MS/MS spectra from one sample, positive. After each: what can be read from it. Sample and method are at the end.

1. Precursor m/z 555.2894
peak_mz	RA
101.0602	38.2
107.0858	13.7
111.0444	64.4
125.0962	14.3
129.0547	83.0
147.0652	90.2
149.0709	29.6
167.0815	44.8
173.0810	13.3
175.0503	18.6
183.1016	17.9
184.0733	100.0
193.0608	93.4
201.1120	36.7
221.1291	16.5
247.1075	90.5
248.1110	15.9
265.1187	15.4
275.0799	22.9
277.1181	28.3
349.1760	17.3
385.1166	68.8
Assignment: Low-mass fragments fit 111.0444 C6H7O2+, 107.0858 C8H11+, 101.0602 C5H9O2+. Candidate ion formulas, none certain: C27H43N2O10+, score 0.14. Retention 244 s.

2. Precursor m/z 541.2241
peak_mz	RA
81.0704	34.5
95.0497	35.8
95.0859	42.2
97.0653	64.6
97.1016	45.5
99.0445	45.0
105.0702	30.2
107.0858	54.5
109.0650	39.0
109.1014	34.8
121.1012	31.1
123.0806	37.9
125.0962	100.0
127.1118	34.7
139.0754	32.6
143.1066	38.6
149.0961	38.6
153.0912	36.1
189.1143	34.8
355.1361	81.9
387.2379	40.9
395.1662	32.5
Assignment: C24H38NaO12+; most likely C24H38O12 as [M+Na]+. No structure assigned. A better scan would help confirm this. (p = 0.80). Retention 251 s.
Ranked candidates for C24H38O12 [M+Na]+: O=C(O)CCCCC(=O)OCCOC(=O)CCCCCCC(=O)OCCOC(=O)CCCCC(=O)O (in silico): 11%; none of these: 89%
Assigned peaks: 81.0704: C6H9+; 95.0497: C6H7O+; 95.0859: C7H11+; 97.0653: C6H9O+; 97.1016: C7H13+; 99.0445: C5H7O2+; 105.0702: C8H9+; 107.0858: C8H11+; 109.0650: C7H9O+; 109.1014: C8H13+; 121.1012: C9H13+; 127.1118: C8H15O+; 139.0754: C8H11O2+; 143.1066: C8H15O2+; 149.0961: C10H13O+; 153.0912: C9H13O2+; 355.1361: C15H24NaO8+; 387.2379: C20H35O7+; 395.1662: C18H28NaO8+

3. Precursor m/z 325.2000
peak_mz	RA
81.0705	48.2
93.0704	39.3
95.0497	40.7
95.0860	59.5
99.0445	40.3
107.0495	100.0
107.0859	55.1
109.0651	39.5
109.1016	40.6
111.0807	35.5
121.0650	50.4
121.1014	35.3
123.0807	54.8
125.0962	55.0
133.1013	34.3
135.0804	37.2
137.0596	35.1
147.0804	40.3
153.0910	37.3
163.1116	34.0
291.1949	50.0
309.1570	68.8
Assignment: C18H29O5+; most likely C18H28O5 as [M+H]+. No structure assigned. (p = 0.85). Retention 243 s.
Ranked candidates for C18H28O5 [M+H]+: Hymeglusin, CC(=CC(=O)O)C=C(C)CC(C)CCCCC1OC(=O)C1CO: 9%; CC12CC3OCCCC3OC1CC1OC3CCCOC3CC1O2: 5%; none of these: 86%
Assigned peaks: 81.0705: C6H9+; 93.0704: C7H9+; 95.0497: C6H7O+; 95.0860: C7H11+; 99.0445: C5H7O2+; 107.0495: C7H7O+; 107.0859: C8H11+; 109.0651: C7H9O+; 109.1016: C8H13+; 111.0807: C7H11O+; 121.0650: C8H9O+; 121.1014: C9H13+; 133.1013: C10H13+; 137.0596: C8H9O2+; 147.0804: C10H11O+; 153.0910: C9H13O2+; 163.1116: C11H15O+

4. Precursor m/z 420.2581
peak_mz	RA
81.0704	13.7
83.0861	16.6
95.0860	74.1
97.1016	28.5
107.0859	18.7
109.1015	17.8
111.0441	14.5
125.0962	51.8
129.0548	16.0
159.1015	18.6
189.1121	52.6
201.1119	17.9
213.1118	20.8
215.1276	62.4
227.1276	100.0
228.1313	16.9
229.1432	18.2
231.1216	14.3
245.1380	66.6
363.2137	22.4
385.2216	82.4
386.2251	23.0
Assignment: Best ion formula, uncertain: C20H38NO8+. Retention 242 s.
Assigned peaks: 81.0704: C6H9+; 83.0861: C6H11+; 95.0860: C7H11+; 97.1016: C7H13+; 107.0859: C8H11+; 109.1015: C8H13+; 111.0441: C6H7O2+; 129.0548: C6H9O3+; 159.1015: C8H15O3+; 189.1121: C9H17O4+; 201.1119: C10H17O4+; 213.1118: C11H17O4+; 215.1276: C11H19O4+; 227.1276: C12H19O4+; 229.1432: C12H21O4+; 245.1380: C12H21O5+; 385.2216: C20H33O7+ loss of H2O + NH3

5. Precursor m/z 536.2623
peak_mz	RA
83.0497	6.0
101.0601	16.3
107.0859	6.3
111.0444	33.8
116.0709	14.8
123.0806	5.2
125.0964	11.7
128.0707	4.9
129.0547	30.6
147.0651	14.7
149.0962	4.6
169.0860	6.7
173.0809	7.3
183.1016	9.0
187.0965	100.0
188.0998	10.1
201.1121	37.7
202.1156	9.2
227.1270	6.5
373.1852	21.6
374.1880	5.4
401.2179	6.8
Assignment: Low-mass fragments fit 116.0709 C5H10NO2+, 111.0444 C6H7O2+, 107.0859 C8H11+, 101.0601 C5H9O2+, 83.0497 C5H7O+. Retention 251 s.

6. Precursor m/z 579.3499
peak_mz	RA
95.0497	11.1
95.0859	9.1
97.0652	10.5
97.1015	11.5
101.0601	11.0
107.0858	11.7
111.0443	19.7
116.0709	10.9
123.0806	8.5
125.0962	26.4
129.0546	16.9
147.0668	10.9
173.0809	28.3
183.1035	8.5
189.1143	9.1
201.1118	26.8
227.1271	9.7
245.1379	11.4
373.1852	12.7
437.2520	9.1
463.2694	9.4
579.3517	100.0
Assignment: Best ion formula, uncertain: C32H51O9+. A better scan would help confirm this. (p = 0.78). Retention 251 s.
Assigned peaks: 95.0497: C6H7O+; 95.0859: C7H11+; 97.0652: C6H9O+; 97.1015: C7H13+; 101.0601: C5H9O2+; 107.0858: C8H11+; 111.0443: C6H7O2+; 129.0546: C6H9O3+; 173.0809: C8H13O4+; 201.1118: C10H17O4+; 227.1271: C12H19O4+; 245.1379: C12H21O5+; 373.1852: C18H29O8+; 437.2520: C24H37O7+; 463.2694: C26H39O7+; 579.3517: precursor

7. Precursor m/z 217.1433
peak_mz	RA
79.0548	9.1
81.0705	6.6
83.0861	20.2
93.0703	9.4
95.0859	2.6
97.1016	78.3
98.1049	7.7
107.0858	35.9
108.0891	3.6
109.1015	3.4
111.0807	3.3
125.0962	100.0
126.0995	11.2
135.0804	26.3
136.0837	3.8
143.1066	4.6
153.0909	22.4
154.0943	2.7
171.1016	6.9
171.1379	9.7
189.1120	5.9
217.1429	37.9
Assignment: [M+H]+ of C11H20O4; best candidate, uncertain: azelaic acid monoethyl ester, CCOC(=O)CCCCCCCC(=O)O. (p = 0.55). Retention 242 s.
Ranked candidates for C11H20O4 [M+H]+: azelaic acid monoethyl ester, CCOC(=O)CCCCCCCC(=O)O: 55%; Undecanedioic acid, O=C(O)CCCCCCCCCC(=O)O: 3%; none of these: 42%
Assigned peaks: 79.0548: C6H7+; 81.0705: C6H9+; 83.0861: C6H11+; 93.0703: C7H9+; 97.1016: C7H13+; 107.0858: C8H11+; 143.1066: C8H15O2+ loss of C3H6O2; 153.0909: C9H13O2+ loss of C2H8O2; 171.1016: C9H15O3+ loss of C2H6O; 171.1379: C10H19O2+ loss of CH2O2; 189.1120: C9H17O4+ loss of C2H4; 217.1429: precursor

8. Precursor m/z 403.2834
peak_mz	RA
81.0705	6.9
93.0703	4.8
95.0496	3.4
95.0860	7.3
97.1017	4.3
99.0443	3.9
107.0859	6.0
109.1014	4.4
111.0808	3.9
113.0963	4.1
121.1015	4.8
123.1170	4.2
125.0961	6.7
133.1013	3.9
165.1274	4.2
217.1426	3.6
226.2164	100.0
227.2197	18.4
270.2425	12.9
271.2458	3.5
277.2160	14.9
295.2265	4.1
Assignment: Low-mass fragments fit 107.0859 C8H11+, 95.0860 C7H11+, 81.0705 C6H9+. Retention 251 s.

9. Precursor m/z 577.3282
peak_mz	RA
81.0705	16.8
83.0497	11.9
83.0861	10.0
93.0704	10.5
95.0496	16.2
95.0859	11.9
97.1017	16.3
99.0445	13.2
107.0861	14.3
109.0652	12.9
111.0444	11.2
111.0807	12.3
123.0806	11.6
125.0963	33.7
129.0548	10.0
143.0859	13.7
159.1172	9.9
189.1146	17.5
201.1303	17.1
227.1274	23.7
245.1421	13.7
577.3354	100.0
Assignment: Low-mass fragments fit 159.1172 C12H15+, 143.0859 C11H11+, 129.0548 C6H9O3+, 111.0807 C7H11O+, 111.0444 C6H7O2+, 109.0652 C7H9O+, 107.0861 C8H11+, 99.0445 C5H7O2+, 97.1017 C7H13+, 95.0859 C7H11+, 95.0496 C6H7O+, 93.0704 C7H9+, 83.0861 C6H11+, 83.0497 C5H7O+, 81.0705 C6H9+. Retention 249 s.

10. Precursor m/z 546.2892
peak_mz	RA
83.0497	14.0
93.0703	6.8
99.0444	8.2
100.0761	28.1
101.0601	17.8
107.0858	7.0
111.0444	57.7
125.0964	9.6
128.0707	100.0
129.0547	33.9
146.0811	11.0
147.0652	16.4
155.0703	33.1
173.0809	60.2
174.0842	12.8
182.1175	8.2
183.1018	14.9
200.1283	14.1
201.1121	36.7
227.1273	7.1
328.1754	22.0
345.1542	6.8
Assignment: C26H44NO11+; most likely C26H43NO11 as [M+H]+. No structure assigned. (p = 0.85). Retention 243 s.
Assigned peaks: 83.0497: C5H7O+; 93.0703: C7H9+; 99.0444: C5H7O2+; 100.0761: C5H10NO+; 101.0601: C5H9O2+; 107.0858: C8H11+; 111.0444: C6H7O2+; 128.0707: C6H10NO2+; 129.0547: C6H9O3+; 146.0811: C6H12NO3+; 147.0652: C6H11O4+; 155.0703: C8H11O3+; 173.0809: C8H13O4+; 182.1175: C10H16NO2+; 183.1018: C10H15O3+; 200.1283: C10H18NO3+; 201.1121: C10H17O4+; 227.1273: C12H19O4+; 328.1754: C16H26NO6+; 345.1542: C16H25O8+

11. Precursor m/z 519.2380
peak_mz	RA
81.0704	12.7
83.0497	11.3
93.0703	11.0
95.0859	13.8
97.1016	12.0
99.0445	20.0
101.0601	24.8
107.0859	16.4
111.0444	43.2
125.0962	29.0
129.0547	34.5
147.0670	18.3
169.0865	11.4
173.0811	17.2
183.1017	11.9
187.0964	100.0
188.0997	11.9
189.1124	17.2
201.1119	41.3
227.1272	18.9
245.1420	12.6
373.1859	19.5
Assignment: Low-mass fragments fit 111.0444 C6H7O2+, 107.0859 C8H11+, 101.0601 C5H9O2+, 99.0445 C5H7O2+, 97.1016 C7H13+, 95.0859 C7H11+, 93.0703 C7H9+, 83.0497 C5H7O+, 81.0704 C6H9+. Candidate ion formulas, none certain: C19H39N2O14+, score 0.16. Retention 251 s.

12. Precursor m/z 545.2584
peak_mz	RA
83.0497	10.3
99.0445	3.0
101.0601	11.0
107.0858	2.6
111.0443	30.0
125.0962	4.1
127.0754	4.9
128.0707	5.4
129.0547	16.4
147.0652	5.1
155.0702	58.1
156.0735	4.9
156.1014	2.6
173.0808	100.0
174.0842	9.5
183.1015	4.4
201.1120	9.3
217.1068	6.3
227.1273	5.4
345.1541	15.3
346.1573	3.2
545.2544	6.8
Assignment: Best ion formula, uncertain: C26H41O12+. (p = 0.60). Retention 246 s.
Assigned peaks: 83.0497: C5H7O+; 101.0601: C5H9O2+; 111.0443: C6H7O2+; 127.0754: C7H11O2+; 129.0547: C6H9O3+; 147.0652: C6H11O4+; 155.0702: C8H11O3+; 173.0808: C8H13O4+; 183.1015: C10H15O3+; 201.1120: C10H17O4+; 217.1068: C10H17O5+; 227.1273: C12H19O4+; 345.1541: C16H25O8+; 545.2544: precursor

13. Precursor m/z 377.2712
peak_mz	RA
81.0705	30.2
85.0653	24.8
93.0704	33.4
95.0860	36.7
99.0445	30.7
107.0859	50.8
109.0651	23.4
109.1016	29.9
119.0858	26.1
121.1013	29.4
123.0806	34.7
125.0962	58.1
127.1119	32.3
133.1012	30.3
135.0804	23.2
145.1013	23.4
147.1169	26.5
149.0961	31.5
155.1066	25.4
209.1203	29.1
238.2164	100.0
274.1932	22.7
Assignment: Low-mass fragments fit 147.1169 C11H15+, 145.1013 C11H13+, 133.1012 C10H13+, 127.1119 C8H15O+, 121.1013 C9H13+, 119.0858 C9H11+, 109.1016 C8H13+, 109.0651 C7H9O+, 107.0859 C8H11+, 99.0445 C5H7O2+, 95.0860 C7H11+, 93.0704 C7H9+, 85.0653 C5H9O+, 81.0705 C6H9+. Retention 247 s.

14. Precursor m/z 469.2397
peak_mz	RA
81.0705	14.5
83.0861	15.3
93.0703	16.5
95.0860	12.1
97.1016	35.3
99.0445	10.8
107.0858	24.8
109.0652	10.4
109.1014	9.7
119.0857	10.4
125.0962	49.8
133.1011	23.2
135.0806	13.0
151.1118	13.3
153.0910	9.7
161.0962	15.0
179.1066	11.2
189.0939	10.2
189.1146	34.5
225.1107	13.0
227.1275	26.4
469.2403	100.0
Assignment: C22H38NaO9+; most likely C22H38O9 as [M+Na]+. No structure assigned. A better scan would help confirm this. (p = 0.83). Retention 252 s.
Assigned peaks: 81.0705: C6H9+; 83.0861: C6H11+; 93.0703: C7H9+; 95.0860: C7H11+; 97.1016: C7H13+; 99.0445: C5H7O2+; 107.0858: C8H11+; 109.0652: C7H9O+; 109.1014: C8H13+; 119.0857: C9H11+; 133.1011: C10H13+; 151.1118: C10H15O+; 153.0910: C9H13O2+; 161.0962: C11H13O+; 179.1066: C11H15O2+; 225.1107: C10H18NaO4+; 227.1275: C12H19O4+; 469.2403: precursor

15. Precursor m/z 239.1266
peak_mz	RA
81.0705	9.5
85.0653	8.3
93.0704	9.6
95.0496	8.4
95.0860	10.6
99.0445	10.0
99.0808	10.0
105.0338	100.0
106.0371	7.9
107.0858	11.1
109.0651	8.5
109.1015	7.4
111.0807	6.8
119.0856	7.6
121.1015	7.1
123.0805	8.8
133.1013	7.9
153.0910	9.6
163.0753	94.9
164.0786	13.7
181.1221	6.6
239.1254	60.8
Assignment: Candidate ion formulas, none certain: C13H19O4+, score 0.84. If right, neutral C13H18O4, [M+H]+. If C13H19O4+: peaks explained: 181.1221 C11H17O2+, 163.0753 C10H11O2+, 153.0910 C9H13O2+, 133.1013 C10H13+, 121.1015 C9H13+, 119.0856 C9H11+, 111.0807 C7H11O+, 109.1015 C8H13+, 109.0651 C7H9O+, 107.0858 C8H11+, 105.0338 C7H5O+, 99.0808 C6H11O+, 99.0445 C5H7O2+, 95.0860 C7H11+, 95.0496 C6H7O+, 93.0704 C7H9+, 85.0653 C5H9O+, 81.0705 C6H9+. Retention 241 s.

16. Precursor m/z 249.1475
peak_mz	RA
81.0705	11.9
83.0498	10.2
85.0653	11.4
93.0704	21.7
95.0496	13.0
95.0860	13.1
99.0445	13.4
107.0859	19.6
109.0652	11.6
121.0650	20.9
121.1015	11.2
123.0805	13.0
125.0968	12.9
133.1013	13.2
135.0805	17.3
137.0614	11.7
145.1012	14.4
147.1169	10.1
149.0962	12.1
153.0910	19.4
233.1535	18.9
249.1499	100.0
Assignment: The ion is C15H21O3+. A better scan would help confirm this. (p = 0.95). Retention 252 s.
Assigned peaks: 81.0705: C6H9+; 83.0498: C5H7O+; 85.0653: C5H9O+; 93.0704: C7H9+; 95.0496: C6H7O+; 95.0860: C7H11+; 99.0445: C5H7O2+; 107.0859: C8H11+; 109.0652: C7H9O+; 121.0650: C8H9O+; 121.1015: C9H13+; 133.1013: C10H13+; 145.1012: C11H13+; 147.1169: C11H15+; 149.0962: C10H13O+; 153.0910: C9H13O2+ loss of C6H8O; 249.1499: precursor

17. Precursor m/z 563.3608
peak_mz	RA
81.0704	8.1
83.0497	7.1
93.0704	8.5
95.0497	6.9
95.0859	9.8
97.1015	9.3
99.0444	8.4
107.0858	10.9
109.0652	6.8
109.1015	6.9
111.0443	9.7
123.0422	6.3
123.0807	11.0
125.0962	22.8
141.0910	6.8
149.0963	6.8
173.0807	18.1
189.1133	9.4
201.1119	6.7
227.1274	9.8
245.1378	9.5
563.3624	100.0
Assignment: Low-mass fragments fit 149.0963 C10H13O+, 111.0443 C6H7O2+, 109.1015 C8H13+, 109.0652 C7H9O+, 107.0858 C8H11+, 99.0444 C5H7O2+, 97.1015 C7H13+, 95.0859 C7H11+, 95.0497 C6H7O+, 93.0704 C7H9+, 83.0497 C5H7O+, 81.0704 C6H9+. Retention 250 s.

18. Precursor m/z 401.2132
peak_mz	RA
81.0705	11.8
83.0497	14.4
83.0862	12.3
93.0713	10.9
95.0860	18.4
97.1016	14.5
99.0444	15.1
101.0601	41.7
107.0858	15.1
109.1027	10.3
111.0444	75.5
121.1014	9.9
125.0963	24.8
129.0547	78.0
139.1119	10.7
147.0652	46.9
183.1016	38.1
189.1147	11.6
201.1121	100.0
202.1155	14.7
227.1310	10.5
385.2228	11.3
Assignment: Possibly a dimer of the ion at 201.1121. Low-mass fragments fit 139.1119 C9H15O+, 121.1014 C9H13+, 111.0444 C6H7O2+, 107.0858 C8H11+, 101.0601 C5H9O2+, 99.0444 C5H7O2+, 97.1016 C7H13+, 95.0860 C7H11+, 83.0862 C6H11+, 83.0497 C5H7O+, 81.0705 C6H9+. Retention 243 s.

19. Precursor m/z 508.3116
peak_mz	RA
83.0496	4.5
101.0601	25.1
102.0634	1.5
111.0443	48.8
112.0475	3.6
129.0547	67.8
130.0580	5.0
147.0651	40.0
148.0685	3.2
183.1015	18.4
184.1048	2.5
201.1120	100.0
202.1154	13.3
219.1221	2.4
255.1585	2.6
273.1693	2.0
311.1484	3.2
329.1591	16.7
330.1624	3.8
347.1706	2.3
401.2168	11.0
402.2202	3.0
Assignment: Likely O=C(CCCCC(=O)OCCCCOC(=O)CCCCC(=O)OCCCCO)OCCCCO (C24H42O10, [M+NH4]+). Likely class: Carboxylic acids and derivatives. (p = 0.78). Retention 245 s.
Ranked candidates for C24H42O10 [M+NH4]+: O=C(CCCCC(=O)OCCCCOC(=O)CCCCC(=O)OCCCCO)OCCCCO: 78%; none of these: 22%
Assigned peaks: 83.0496: C5H7O+; 101.0601: C5H9O2+; 111.0443: C6H7O2+; 129.0547: C6H9O3+; 147.0651: C6H11O4+; 183.1015: C10H15O3+; 201.1120: C10H17O4+ from *C(=O)CCCCC(=O)OCCCCO

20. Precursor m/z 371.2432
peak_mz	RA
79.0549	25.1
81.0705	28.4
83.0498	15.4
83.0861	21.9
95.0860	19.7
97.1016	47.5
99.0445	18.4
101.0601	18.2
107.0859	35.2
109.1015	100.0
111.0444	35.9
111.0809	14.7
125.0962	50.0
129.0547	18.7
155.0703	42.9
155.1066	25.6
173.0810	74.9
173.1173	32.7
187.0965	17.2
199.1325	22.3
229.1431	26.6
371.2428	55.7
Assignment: Best ion formula, uncertain: C20H35O6+. A better scan would help confirm this. (p = 0.80). Retention 247 s.
Assigned peaks: 79.0549: C6H7+; 81.0705: C6H9+; 83.0498: C5H7O+; 83.0861: C6H11+; 95.0860: C7H11+; 97.1016: C7H13+; 99.0445: C5H7O2+; 101.0601: C5H9O2+; 107.0859: C8H11+; 109.1015: C8H13+; 111.0444: C6H7O2+; 111.0809: C7H11O+; 129.0547: C6H9O3+; 155.0703: C8H11O3+; 155.1066: C9H15O2+; 173.0810: C8H13O4+; 173.1173: C9H17O3+; 187.0965: C9H15O4+; 199.1325: C11H19O3+; 229.1431: C12H21O4+; 371.2428: precursor

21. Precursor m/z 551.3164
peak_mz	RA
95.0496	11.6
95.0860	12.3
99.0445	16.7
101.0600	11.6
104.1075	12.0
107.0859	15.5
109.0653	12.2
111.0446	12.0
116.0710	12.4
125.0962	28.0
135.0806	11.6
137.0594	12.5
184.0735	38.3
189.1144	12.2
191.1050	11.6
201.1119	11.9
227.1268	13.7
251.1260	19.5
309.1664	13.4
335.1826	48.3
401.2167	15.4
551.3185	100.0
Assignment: Low-mass fragments fit 116.0710 C5H10NO2+, 111.0446 C6H7O2+, 109.0653 C7H9O+, 107.0859 C8H11+, 104.1075 C5H14NO+, 101.0600 C5H9O2+, 99.0445 C5H7O2+, 95.0860 C7H11+, 95.0496 C6H7O+. Retention 249 s.

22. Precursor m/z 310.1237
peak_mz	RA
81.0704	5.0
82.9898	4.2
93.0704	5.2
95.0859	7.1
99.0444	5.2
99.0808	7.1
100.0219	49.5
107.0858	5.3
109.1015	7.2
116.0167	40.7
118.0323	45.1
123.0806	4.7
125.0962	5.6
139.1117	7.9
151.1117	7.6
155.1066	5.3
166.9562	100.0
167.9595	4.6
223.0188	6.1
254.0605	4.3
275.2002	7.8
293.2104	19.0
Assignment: Low-mass fragments fit 109.1015 C8H13+, 107.0858 C8H11+, 99.0808 C6H11O+, 99.0444 C5H7O2+, 95.0859 C7H11+, 93.0704 C7H9+, 81.0704 C6H9+. Retention 250 s.

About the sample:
Listed for the study as a whole: Homo sapiens, environmental samples
MS platform: Orbitrap (Q-Exactive)
Preparation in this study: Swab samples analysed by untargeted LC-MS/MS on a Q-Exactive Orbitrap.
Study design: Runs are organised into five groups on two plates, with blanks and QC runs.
Material: swab
Accession: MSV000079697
